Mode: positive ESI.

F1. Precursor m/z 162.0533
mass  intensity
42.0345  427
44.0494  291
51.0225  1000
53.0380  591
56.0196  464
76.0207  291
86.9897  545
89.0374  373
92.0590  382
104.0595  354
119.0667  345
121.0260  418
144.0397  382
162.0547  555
Best ion formula, uncertain: C9H8NO2+. It comes off at 6.6 min. Energy setting: 20.

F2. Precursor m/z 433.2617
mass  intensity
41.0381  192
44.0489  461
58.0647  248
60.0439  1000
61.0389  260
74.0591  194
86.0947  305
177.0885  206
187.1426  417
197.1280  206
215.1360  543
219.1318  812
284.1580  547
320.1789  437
Best ion formula, uncertain: C19H37N4O7+. It comes off at 6.6 min. Energy setting: 20.
Peak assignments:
m/z 41.0381 C3H5+
m/z 44.0489 C2H6N+
m/z 58.0647 C3H8N+
m/z 60.0439 C2H6NO+
m/z 74.0591 C3H8NO+
m/z 177.0885 C9H11N3O+•
m/z 187.1426 C9H19N2O2+
m/z 197.1280 C10H17N2O2+
m/z 219.1318 C9H19N2O4+
m/z 284.1580 C13H22N3O4+
m/z 320.1789 C13H26N3O6+

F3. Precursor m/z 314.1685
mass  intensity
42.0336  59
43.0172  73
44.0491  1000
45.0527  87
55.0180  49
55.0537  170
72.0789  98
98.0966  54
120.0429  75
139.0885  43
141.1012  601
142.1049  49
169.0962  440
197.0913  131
Best ion formula, uncertain: C14H24N3O5+. It comes off at 6.6 min. Energy setting: 20.
Peak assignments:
m/z 42.0336 C2H4N+
m/z 43.0172 C2H3O+
m/z 44.0491 C2H6N+
m/z 55.0180 C3H3O+
m/z 55.0537 C4H7+
m/z 98.0966 C6H12N+
m/z 120.0429 C7H6NO+
m/z 141.1012 C7H13N2O+
m/z 169.0962 C8H13N2O2+
m/z 197.0913 C9H13N2O3+

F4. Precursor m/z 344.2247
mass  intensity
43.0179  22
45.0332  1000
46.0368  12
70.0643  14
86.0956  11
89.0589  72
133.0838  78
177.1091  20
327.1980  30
Likely heptaethylene glycol, OCCOCCOCCOCCOCCOCCOCCO (C14H30O8, [M+NH4]+). Likely class: Organooxygen compounds. It comes off at 6.4 min. Energy setting: 20.
Peak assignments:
m/z 45.0332 C2H5O+
m/z 89.0589 C4H9O2+ (*CCOCCO)
Ranked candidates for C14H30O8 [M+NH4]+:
heptaethylene glycol, OCCOCCOCCOCCOCCOCCOCCO (87%)
something else (13%)

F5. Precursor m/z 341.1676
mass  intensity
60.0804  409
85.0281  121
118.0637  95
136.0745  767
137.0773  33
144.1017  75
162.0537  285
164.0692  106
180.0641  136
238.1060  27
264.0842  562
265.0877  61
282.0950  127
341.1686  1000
Best ion formula, uncertain: C16H25N2O6+. It comes off at 6.6 min. Energy setting: 20.
Peak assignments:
m/z 60.0804 C3H10N+
m/z 85.0281 C4H5O2+
m/z 118.0637 C8H8N+
m/z 136.0745 C8H10NO+
m/z 144.1017 C7H14NO2+
m/z 162.0537 C9H8NO2+
m/z 164.0692 C9H10NO2+
m/z 180.0641 C9H10NO3+
m/z 264.0842 C13H14NO5+ (C3H11NO lost)
m/z 282.0950 C13H16NO6+ (C3H9N lost)
m/z 341.1686 C16H25N2O6+ (precursor)

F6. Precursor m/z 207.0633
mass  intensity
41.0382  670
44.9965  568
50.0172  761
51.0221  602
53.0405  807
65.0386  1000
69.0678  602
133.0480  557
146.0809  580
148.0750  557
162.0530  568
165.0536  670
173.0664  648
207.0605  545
Losses from the precursor: C2H2O to 165.0536. Small ions: 65.0386 C5H5+, 51.0221 C4H3+, 41.0382 C3H5+. No formula scored well. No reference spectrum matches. It comes off at 6.4 min. Energy setting: 20.

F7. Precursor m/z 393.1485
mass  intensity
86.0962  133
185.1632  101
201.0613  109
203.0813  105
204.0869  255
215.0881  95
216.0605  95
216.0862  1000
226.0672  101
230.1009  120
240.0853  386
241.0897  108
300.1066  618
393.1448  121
Small ions: 86.0962 C5H12N+. No formula scored well. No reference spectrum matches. It comes off at 6.6 min. Energy setting: 20.

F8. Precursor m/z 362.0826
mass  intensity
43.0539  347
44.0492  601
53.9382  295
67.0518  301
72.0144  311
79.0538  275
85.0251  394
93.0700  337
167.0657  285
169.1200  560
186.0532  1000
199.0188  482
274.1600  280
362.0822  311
Losses from the precursor: C6H8O6 to 186.0532. Small ions: 79.0538 C6H7+, 44.0492 C2H6N+, 43.0539 C3H7+. No formula scored well. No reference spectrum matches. It comes off at 6.5 min. Energy setting: 20.

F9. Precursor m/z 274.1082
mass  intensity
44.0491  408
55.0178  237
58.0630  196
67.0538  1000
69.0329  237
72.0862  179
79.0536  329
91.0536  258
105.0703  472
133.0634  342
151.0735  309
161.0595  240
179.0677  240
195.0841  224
Small ions: 91.0536 C7H7+, 79.0536 C6H7+, 69.0329 C4H5O+, 67.0538 C5H7+, 55.0178 C3H3O+, 44.0491 C2H6N+. Possible markers: 91.0536 (benzyl or tropylium). No formula scored well. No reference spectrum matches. It comes off at 6.3 min. Energy setting: 20.

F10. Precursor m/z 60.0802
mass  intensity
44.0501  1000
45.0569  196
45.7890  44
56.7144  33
Ion formula C3H10N+; adduct and structure open. This scan alone may not settle the call. It comes off at 6.4 min. Energy setting: 20.
Peak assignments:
m/z 44.0501 C2H6N+ (CH4 lost)
Ranked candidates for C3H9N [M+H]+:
Trimethylamine, CN(C)C (14%)
Isopropylamine, CC(C)N (13%)
Ethylmethylamine, CCNC (7%)
Propylamine, CCCN (4%)
something else (62%)

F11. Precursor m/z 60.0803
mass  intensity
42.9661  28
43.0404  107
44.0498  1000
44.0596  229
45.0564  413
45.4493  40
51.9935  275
[M+H]+ of C3H9N; a weak lead is Trimethylamine, CN(C)C or something close to it. Likely class: Organonitrogen compounds. It comes off at 6.5 min. Energy setting: 20.
Peak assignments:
m/z 44.0498 C2H6N+ (CH4 lost)
Ranked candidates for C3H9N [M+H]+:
Trimethylamine, CN(C)C (20%)
Isopropylamine, CC(C)N (5%)
something else (75%)

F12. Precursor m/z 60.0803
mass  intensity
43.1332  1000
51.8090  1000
Ion formula C3H10N+; adduct and structure open. Possibly formed in the source. Much of the strong signal is not assigned to this ion. It comes off at 6.5 min. Energy setting: 20.

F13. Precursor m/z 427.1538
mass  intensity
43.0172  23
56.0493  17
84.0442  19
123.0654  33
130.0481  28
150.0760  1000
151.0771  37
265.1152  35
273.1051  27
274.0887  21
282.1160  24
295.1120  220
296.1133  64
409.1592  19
Tentatively CC(O)C(NC(=O)N(C)c1ncnc2c1ncn2C1OC(CO)C(O)C1O)C(=O)O (C16H22N6O8, [M+H]+). It comes off at 6.5 min. Energy setting: 20.
Peak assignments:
m/z 150.0760 C6H8N5+
Ranked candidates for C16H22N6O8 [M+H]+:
CC(O)C(NC(=O)N(C)c1ncnc2c1ncn2C1OC(CO)C(O)C1O)C(=O)O (60%)
something else (40%)

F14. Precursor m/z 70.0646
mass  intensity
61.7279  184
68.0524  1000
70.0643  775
Best ion formula, uncertain: C4H8N+. This scan alone may not settle the call. Much of the strong signal is not assigned to this ion. It comes off at 6.5 min. Energy setting: 20.

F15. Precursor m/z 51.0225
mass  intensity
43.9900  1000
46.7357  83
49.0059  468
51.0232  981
Ion formula C4H3+; adduct and structure open. Possibly formed in the source. It comes off at 6.4 min. Energy setting: 20.

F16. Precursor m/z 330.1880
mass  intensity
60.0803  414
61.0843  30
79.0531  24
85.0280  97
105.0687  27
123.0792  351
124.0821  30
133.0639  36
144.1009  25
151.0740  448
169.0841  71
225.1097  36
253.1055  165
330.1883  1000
Ion C16H28NO6+, likely [M+H]+ of C16H27NO6; structure open. Likely class: Fatty Acyls. It comes off at 6.5 min. Energy setting: 20.
Peak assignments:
m/z 60.0803 C3H10N+
m/z 79.0531 C6H7+
m/z 85.0280 C4H5O2+
m/z 105.0687 C8H9+
m/z 123.0792 C8H11O+
m/z 133.0639 C9H9O+
m/z 144.1009 C7H14NO2+
m/z 151.0740 C9H11O2+
m/z 169.0841 C9H13O3+
m/z 225.1097 C12H17O4+
m/z 253.1055 C13H17O5+ (C3H11NO lost)
m/z 330.1883 C16H28NO6+ (precursor)

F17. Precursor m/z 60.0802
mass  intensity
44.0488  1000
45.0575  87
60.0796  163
Ion formula C3H10N+; adduct and structure open. This scan alone may not settle the call. It comes off at 6.5 min. Energy setting: 20.
Peak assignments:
m/z 44.0488 C2H6N+ (CH4 lost)
m/z 60.0796 C3H10N+ (precursor)
Ranked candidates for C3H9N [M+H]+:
Trimethylamine, CN(C)C (14%)
Isopropylamine, CC(C)N (13%)
Ethylmethylamine, CCNC (7%)
Propylamine, CCCN (4%)
something else (62%)

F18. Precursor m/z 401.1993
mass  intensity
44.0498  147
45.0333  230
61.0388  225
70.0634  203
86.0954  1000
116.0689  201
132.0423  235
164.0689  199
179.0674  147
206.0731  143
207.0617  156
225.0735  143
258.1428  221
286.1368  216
Best ion formula, uncertain: C17H29N4O7+. This spectrum alone may not be enough to confirm it. It comes off at 6.5 min. Energy setting: 20.
Peak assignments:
m/z 44.0498 C2H6N+
m/z 45.0333 C2H5O+
m/z 86.0954 C5H12N+
m/z 116.0689 C5H10NO2+
m/z 132.0423 C6H4N4+•
m/z 164.0689 C9H10NO2+
m/z 179.0674 C8H9N3O2+•
m/z 207.0617 C9H9N3O3+•
m/z 225.0735 C11H13O5+
m/z 258.1428 C11H20N3O4+
m/z 286.1368 C12H20N3O5+

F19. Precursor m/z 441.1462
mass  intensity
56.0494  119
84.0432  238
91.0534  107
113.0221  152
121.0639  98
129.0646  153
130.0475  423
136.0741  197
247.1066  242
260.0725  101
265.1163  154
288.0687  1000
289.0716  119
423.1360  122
Best ion formula, uncertain: C19H25N2O10+. Likely class: Carboxylic acids and derivatives. It comes off at 6.5 min. Energy setting: 20.
Peak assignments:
m/z 56.0494 C3H6N+
m/z 84.0432 C4H6NO+
m/z 91.0534 C7H7+
m/z 113.0221 C5H5O3+
m/z 121.0639 C8H9O+
m/z 129.0646 C5H9N2O2+
m/z 136.0741 C8H10NO+
m/z 247.1066 C13H15N2O3+
m/z 265.1163 C13H17N2O4+
m/z 288.0687 C11H14NO8+
m/z 423.1360 C19H23N2O9+ (H2O lost)

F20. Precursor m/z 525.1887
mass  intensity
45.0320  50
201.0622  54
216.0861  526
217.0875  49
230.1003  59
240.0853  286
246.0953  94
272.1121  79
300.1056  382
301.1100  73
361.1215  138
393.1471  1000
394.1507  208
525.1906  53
Tentatively COC(=O)NC(C(=O)OC)C(O)Cc1c(C)nc2n(C)c3c(ncn3C3OC(CO)C(O)C3O)c(=O)n12 (C21H28N6O10, [M+H]+). It comes off at 6.6 min. Energy setting: 20.
Peak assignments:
m/z 230.1003 C10H16NO5+
m/z 246.0953 C10H16NO6+
m/z 272.1121 C13H14N5O2+
m/z 300.1056 C13H18NO7+
m/z 361.1215 C14H21N2O9+
m/z 393.1471 C15H25N2O10+
m/z 525.1906 C21H29N6O10+ (precursor)
Ranked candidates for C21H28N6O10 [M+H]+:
COC(=O)NC(C(=O)OC)C(O)Cc1c(C)nc2n(C)c3c(ncn3C3OC(CO)C(O)C3O)c(=O)n12 (55%)
something else (45%)

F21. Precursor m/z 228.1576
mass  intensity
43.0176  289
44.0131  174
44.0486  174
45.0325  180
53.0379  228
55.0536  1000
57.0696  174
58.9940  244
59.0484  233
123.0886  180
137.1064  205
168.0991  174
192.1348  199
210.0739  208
Best ion formula, uncertain: C12H22NO3+. It comes off at 6.4 min. Energy setting: 20.
Peak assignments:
m/z 43.0176 C2H3O+
m/z 44.0131 CH2NO+
m/z 44.0486 C2H6N+
m/z 45.0325 C2H5O+
m/z 53.0379 C4H5+
m/z 55.0536 C4H7+
m/z 57.0696 C4H9+
m/z 59.0484 C3H7O+

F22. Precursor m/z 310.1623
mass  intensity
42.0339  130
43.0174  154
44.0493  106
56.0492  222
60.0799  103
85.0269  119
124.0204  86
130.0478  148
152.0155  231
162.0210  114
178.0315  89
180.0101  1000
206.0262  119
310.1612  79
Small ions: 60.0799 C3H10N+, 56.0492 C3H6N+, 44.0493 C2H6N+, 43.0174 C2H3O+, 42.0339 C2H4N+. No formula scored well. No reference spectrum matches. It comes off at 6.4 min. Energy setting: 20.

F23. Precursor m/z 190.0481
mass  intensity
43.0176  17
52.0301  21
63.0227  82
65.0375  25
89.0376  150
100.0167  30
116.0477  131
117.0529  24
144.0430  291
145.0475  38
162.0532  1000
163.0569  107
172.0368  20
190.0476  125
Likely Kynurenic acid, O=C(O)c1cc(=O)c2ccccc2[nH]1 (C10H7NO3, [M+H]+). Likely class: Quinolines and derivatives. It comes off at 6.5 min. Energy setting: 20.
Peak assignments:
m/z 63.0227 C5H3+
m/z 89.0376 C7H5+
m/z 116.0477 C8H6N+ (C2H2O3 lost)
m/z 144.0430 C9H6NO+ (CH2O2 lost)
m/z 162.0532 C9H8NO2+ (CO lost)
m/z 190.0476 C10H8NO3+ (precursor)
Ranked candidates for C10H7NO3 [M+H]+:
Kynurenic acid, O=C(O)c1cc(=O)c2ccccc2[nH]1 (77%)
8-hydroxy-2-quinolinecarboxylic acid, O=C(O)c1ccc2cccc(O)c2n1 (5%)
something else (18%)

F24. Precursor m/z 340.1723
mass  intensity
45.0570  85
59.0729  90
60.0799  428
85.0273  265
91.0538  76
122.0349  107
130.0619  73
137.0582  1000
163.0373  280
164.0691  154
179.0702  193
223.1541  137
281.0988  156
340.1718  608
Best ion formula, uncertain: C17H26NO6+. It comes off at 6.4 min. Energy setting: 20.
Peak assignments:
m/z 60.0799 C3H10N+
m/z 85.0273 C4H5O2+
m/z 91.0538 C7H7+
m/z 122.0349 C7H6O2+•
m/z 137.0582 C8H9O2+
m/z 163.0373 C9H7O3+
m/z 164.0691 C9H10NO2+
m/z 223.1541 C13H21NO2+•
m/z 340.1718 C17H26NO6+ (precursor)

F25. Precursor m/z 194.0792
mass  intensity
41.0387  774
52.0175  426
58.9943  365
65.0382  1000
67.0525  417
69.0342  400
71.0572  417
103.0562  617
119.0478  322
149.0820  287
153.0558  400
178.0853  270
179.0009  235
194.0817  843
Losses from the precursor: C2H5NO2 to 119.0478, C5H7NO3 to 65.0382. Small ions: 119.0478 C8H7O+, 65.0382 C5H5+, 52.0175 C3H2N+, 41.0387 C3H5+. No formula scored well. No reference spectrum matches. It comes off at 6.5 min. Energy setting: 20.

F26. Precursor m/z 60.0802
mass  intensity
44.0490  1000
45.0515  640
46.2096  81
Ion formula C3H10N+; adduct and structure open. This scan alone may not settle the call. It comes off at 6.5 min. Energy setting: 20.
Peak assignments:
m/z 44.0490 C2H6N+ (CH4 lost)
Ranked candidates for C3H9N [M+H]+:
Trimethylamine, CN(C)C (14%)
Isopropylamine, CC(C)N (13%)
Ethylmethylamine, CCNC (7%)
Propylamine, CCCN (4%)
something else (62%)

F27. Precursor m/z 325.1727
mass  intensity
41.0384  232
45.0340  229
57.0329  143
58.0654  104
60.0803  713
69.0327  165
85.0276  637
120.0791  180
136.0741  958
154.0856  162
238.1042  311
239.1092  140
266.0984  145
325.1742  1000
Small ions: 154.0856 C8H12NO2+, 85.0276 C4H5O2+, 69.0327 C4H5O+, 60.0803 C3H10N+, 57.0329 C3H5O+, 41.0384 C3H5+. Possible markers: 85.0276 (the acylcarnitine marker). No formula scored well. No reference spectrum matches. It comes off at 6.6 min. Energy setting: 20.

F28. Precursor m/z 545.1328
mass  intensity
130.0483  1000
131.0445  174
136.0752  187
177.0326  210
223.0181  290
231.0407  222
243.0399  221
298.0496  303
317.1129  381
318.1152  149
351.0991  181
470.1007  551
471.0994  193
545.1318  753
Small ions: 136.0752 C8H10NO+. Possible markers: 136.0752 (tyrosine immonium). No formula scored well. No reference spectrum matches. It comes off at 6.4 min. Energy setting: 20.

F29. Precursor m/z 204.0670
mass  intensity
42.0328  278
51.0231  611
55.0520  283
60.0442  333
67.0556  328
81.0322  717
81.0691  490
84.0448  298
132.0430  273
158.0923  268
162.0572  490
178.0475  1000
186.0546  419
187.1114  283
Losses from the precursor: C2H2O to 162.0572. Small ions: 81.0691 C6H9+, 60.0442 C2H6NO+, 51.0231 C4H3+. No formula scored well. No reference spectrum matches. It comes off at 6.3 min. Energy setting: 20.

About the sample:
Organism or sample type: Homo sapiens
Instrument: Bruker TIMS tof MS
Study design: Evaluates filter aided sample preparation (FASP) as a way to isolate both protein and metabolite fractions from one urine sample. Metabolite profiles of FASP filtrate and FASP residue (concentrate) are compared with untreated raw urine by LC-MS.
Sample metadata: material: urine; extract: FASP residue (concentrate); chromatography: Reversed phase; Bruker Intensity Solo 1.8 C18-2 (2.1 × 100 mm 1.8 μm 90 Å)
Title: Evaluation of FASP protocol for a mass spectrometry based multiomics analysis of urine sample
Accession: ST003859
